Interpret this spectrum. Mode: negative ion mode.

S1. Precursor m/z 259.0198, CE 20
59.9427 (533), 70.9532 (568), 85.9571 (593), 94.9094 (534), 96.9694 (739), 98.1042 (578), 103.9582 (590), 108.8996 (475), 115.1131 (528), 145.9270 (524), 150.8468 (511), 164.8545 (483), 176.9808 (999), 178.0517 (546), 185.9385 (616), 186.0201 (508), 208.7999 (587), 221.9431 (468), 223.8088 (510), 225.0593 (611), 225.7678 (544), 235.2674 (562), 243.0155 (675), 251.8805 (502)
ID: Likely inorganic or metal-containing ion. RT 7.7 min.

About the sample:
MS platform: Thermo Scientific Orbitrap Fusion
Study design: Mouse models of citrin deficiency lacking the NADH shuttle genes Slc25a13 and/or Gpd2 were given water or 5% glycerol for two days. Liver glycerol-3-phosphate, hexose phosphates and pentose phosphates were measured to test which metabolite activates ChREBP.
Run type: blank
Study: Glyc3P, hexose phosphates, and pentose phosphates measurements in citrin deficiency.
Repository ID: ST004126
